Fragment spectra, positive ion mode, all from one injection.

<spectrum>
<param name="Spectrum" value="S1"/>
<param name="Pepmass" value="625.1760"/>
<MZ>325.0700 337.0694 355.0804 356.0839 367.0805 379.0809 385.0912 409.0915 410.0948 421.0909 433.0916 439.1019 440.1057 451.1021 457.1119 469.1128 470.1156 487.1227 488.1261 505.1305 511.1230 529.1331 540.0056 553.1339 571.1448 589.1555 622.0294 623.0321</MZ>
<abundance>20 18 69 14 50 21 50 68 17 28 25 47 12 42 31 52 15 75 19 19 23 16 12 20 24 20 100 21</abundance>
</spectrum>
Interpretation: Neutral losses: 2 H2O to 589.1555, 3 H2O to 571.1448. Fragment formulas: 469.1128 C17H25O15+, 409.0915 C15H21O13+, 385.0912 C20H17O8+, 355.0804 C19H15O7+. Ion formula C28H33O16+; adduct and structure open. Eluted at 3.5 min.

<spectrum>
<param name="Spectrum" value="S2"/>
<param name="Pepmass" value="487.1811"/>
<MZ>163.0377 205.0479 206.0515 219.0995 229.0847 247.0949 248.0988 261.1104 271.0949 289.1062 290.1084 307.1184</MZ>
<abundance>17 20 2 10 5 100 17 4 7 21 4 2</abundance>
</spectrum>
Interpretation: C22H31O12+; most likely C22H30O12 as [M+H]+. No structure assigned. Eluted at 3.5 min.
Chance of each structure for C22H30O12 [M+H]+: 0.12 CC(C)(O)CC(O)Oc1c(CCC(=O)O)c(OC2OC(CO)C(O)C(O)C2O)cc2occc12; 0.06 CC(C)(O)C(O)COc1c(OC2OC(CO)C(O)C(O)C2O)c(CCC(=O)O)cc2ccoc12 (in silico); 0.82 none of these

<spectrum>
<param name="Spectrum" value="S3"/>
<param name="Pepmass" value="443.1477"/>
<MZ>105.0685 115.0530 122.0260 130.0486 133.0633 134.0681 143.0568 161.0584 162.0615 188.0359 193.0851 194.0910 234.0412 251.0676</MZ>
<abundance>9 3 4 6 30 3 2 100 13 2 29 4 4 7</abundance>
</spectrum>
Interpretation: Assigned ions: 193.0851 C11H13O3+, 161.0584 C10H9O2+, 133.0633 C9H9O+. C19H27N2O8S+; most likely C19H26N2O8S as [M+H]+. No structure assigned. Likely class: Carboxylic acids and derivatives. Eluted at 3.6 min.
Chance of each structure for C19H26N2O8S [M+H]+: 0.27 N-gamma-glutamyl-S-sinapyl-cysteine, COc1cc(C=CCSCC(NC(=O)CCC(N)C(=O)O)C(=O)O)cc(OC)c1O; 0.73 none of these

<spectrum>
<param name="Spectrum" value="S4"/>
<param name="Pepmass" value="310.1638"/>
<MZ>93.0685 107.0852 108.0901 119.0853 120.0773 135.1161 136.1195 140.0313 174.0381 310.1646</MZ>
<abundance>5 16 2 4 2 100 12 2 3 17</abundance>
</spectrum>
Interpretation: Neutral losses: C8H13NO5 to 107.0852. Fragment formulas: 135.1161 C10H15+, 107.0852 C8H11+. Tentative composition C16H24NO5+. Eluted at 3.6 min.

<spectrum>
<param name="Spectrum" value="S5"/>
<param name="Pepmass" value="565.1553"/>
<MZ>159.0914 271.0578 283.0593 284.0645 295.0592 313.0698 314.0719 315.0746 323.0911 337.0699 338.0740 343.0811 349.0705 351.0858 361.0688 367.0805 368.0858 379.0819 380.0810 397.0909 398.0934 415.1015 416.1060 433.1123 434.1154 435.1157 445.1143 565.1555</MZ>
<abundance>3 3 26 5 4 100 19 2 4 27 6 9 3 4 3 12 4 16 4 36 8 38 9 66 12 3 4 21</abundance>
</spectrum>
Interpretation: Neutral losses: C5H8O4 to 433.1123. Peaks explained: 433.1123 C21H21O10+, 415.1015 C21H19O9+, 397.0909 C21H17O8+, 337.0699 C19H13O6+, 313.0698 C17H13O6+, 283.0593 C16H11O5+. Tentatively O=c1cc(-c2ccc(O)cc2)oc2c(C3OC(CO)C(O)C(O)C3OC3OC(CO)C(O)C3O)c(O)cc(O)c12 or a related isomer (C26H28O14, [M+H]+). Likely class: Flavonoids. Eluted at 3.7 min.
Chance of each structure for C26H28O14 [M+H]+: 0.10 Isovitexin 2''-O-arabinoside, O=c1cc(-c2ccc(O)cc2)oc2cc(O)c(C3OC(CO)C(O)C(O)C3OC3OCC(O)C(O)C3O)c(O)c12; 0.06 O=c1cc(-c2ccc(O)cc2)oc2c(C3OC(CO)C(O)C(O)C3OC3OCC(O)C(O)C3O)c(O)cc(O)c12; 0.04 O=c1cc(-c2ccc(O)cc2)oc2c(C3OC(CO)C(O)C(O)C3OC3OC(CO)C(O)C3O)c(O)cc(O)c12; 0.80 none of these

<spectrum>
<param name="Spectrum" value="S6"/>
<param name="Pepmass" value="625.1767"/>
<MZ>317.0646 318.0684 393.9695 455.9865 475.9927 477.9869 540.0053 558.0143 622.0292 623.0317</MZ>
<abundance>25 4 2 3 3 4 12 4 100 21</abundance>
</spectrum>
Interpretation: Ion formula C28H33O16+; adduct and structure open. Some main peaks are unassigned, so the spectrum may be mixed. Eluted at 4.0 min.

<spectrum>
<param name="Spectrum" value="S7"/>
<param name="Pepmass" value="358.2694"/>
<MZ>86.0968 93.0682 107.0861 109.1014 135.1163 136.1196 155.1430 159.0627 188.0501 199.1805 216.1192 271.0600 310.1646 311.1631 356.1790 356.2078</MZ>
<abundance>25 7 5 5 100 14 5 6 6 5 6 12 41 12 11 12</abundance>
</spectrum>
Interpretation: C18H36N3O4+; most likely C18H35N3O4 as [M+H]+. No structure assigned. A better scan would help confirm this. Eluted at 4.0 min.
Chance of each structure for C18H35N3O4 [M+H]+: 0.13 Leu-leu-leu, CC(C)CC(N)C(=O)NC(CC(C)C)C(=O)NC(CC(C)C)C(=O)O; 0.03 Ile-Ile-Ile, CCC(C)C(N)C(=O)NC(C(=O)NC(C(=O)O)C(C)CC)C(C)CC; 0.84 none of these

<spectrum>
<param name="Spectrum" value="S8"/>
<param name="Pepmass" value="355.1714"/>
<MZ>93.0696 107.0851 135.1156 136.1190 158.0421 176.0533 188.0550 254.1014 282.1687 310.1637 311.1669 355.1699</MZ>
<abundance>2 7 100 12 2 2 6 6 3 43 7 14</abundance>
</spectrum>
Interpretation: C16H28NaO7+; most likely C16H28O7 as [M+Na]+. No structure assigned. This ion alone may not settle the call. Eluted at 4.0 min.

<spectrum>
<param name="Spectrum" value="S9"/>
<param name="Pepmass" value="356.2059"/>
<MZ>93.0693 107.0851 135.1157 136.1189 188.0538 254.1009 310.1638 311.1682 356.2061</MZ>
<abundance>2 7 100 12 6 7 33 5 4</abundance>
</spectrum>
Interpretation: Neutral losses: C2H6O to 310.1638. Tentative composition C18H30NO6+. Eluted at 4.0 min.

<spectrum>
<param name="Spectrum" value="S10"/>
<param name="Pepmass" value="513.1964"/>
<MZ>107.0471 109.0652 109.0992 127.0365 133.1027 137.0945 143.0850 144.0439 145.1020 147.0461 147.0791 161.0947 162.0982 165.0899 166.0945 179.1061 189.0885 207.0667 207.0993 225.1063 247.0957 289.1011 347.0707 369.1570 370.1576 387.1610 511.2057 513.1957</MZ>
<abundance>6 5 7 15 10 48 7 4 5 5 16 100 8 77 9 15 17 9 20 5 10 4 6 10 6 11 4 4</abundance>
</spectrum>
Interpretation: Neutral losses: C12H20O10 to 189.0885. C24H33O12+; most likely C24H32O12 as [M+H]+. No structure assigned. A better scan would help confirm this. Eluted at 4.0 min.

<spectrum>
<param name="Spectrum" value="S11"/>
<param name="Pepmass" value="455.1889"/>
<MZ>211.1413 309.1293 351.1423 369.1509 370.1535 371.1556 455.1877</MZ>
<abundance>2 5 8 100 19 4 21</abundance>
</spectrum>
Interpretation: Tentative composition C20H32NaO10+. Eluted at 4.3 min.

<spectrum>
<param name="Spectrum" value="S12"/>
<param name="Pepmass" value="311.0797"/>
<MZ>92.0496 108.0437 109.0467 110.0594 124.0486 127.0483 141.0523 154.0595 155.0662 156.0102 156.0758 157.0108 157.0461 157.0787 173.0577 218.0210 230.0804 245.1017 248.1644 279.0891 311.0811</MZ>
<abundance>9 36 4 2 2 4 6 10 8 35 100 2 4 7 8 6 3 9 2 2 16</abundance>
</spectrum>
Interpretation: Likely Sulfadimethoxine, COc1cc(NS(=O)(=O)c2ccc(N)cc2)nc(OC)n1 (C12H14N4O4S, [M+H]+). Likely class: Benzene and substituted derivatives. Eluted at 4.4 min.
Chance of each structure for C12H14N4O4S [M+H]+: 0.79 Sulfadimethoxine, COc1cc(NS(=O)(=O)c2ccc(N)cc2)nc(OC)n1; 0.09 sulphamoprine, COc1cc(OC)nc(NS(=O)(=O)c2ccc(N)cc2)n1; 0.05 Sulfadoxine, COc1ncnc(NS(=O)(=O)c2ccc(N)cc2)c1OC; 0.07 none of these

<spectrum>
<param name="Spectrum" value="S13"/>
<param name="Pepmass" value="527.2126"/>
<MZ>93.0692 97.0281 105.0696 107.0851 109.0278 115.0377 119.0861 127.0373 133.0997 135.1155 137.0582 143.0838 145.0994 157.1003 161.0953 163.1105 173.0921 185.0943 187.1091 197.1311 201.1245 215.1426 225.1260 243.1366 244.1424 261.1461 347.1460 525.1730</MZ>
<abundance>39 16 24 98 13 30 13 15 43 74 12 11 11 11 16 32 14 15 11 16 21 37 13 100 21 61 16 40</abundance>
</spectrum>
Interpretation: Neutral losses: C6H12O6 to 347.1460. Tentative composition C25H35O12+. Eluted at 4.6 min.

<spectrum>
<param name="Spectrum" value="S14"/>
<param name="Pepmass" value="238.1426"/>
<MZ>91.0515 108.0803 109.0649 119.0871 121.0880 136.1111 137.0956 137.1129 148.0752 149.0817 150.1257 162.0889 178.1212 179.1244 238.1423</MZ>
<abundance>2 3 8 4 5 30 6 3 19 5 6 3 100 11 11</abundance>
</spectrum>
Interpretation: Neutral losses: C2H4O2 to 178.1212. C13H20NO3+; most likely C13H19NO3 as [M+H]+. No structure assigned. Eluted at 5.4 min.

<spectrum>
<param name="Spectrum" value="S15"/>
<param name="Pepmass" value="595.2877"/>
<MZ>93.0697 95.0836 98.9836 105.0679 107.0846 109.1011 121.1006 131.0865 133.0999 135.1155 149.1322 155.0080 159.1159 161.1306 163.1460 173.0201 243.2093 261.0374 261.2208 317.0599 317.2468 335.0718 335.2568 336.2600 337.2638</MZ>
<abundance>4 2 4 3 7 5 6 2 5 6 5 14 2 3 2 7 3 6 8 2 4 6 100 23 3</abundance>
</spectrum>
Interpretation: Main product ions: 335.2568 C21H35O3+, 335.0718 C9H20O11P+, 261.2208 C18H29O+, 173.0201 C3H10O6P+, 155.0080 C3H8O5P+, 107.0846 C8H11+. Probably LPI 18:3, C27H47O12P, as [M+H]+. Eluted at 6.3 min.

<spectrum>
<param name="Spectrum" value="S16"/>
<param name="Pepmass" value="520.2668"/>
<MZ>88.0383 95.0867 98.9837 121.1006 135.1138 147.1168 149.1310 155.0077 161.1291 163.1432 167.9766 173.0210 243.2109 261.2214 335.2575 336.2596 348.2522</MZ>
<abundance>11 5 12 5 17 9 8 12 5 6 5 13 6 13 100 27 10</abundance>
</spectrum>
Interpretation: Probably LPS 18:3, C24H42NO9P, as [M+H]+. Eluted at 6.4 min.

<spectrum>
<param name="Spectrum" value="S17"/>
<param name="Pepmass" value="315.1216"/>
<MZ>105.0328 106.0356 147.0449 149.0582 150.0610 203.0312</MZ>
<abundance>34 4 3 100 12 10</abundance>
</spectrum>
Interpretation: Main product ions: 149.0582 C9H9O2+, 105.0328 C7H5O+. Likely Diethylene glycol dibenzoate, O=C(OCCOCCOC(=O)c1ccccc1)c1ccccc1 or a close isomer (C18H18O5, [M+H]+). Eluted at 6.5 min.
Chance of each structure for C18H18O5 [M+H]+: 0.42 Diethylene glycol dibenzoate, O=C(OCCOCCOC(=O)c1ccccc1)c1ccccc1; 0.58 none of these

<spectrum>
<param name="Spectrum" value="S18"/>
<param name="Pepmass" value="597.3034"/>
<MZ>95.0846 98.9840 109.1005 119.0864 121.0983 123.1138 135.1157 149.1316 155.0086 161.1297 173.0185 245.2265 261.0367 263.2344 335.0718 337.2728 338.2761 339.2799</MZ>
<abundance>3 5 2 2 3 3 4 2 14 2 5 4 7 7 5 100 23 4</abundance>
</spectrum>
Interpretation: Fragment formulas: 337.2728 C21H37O3+, 263.2344 C18H31O+, 155.0086 C3H8O5P+. Tentatively the lipid LPI 18:2 (C27H49O12P, [M+H]+). Eluted at 6.6 min.

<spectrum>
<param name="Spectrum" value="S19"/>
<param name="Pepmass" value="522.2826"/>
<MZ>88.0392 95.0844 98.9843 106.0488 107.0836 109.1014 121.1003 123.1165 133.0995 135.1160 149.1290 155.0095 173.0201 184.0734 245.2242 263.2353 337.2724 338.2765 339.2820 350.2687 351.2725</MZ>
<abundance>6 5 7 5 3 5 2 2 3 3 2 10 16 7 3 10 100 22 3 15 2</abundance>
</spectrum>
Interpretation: Probably LPS 18:2, C24H44NO9P, as [M+H]+. Eluted at 6.6 min.

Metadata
Source given for the study: food metagenome
Acquired on: maXis
Study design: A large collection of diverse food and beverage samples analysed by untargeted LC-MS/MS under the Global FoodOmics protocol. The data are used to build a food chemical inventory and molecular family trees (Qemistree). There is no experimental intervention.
Sample metadata: method: dilution 1x; material: lime flesh
Title: GFOP - subsets - Qemistree
Keywords: food, global foodomics
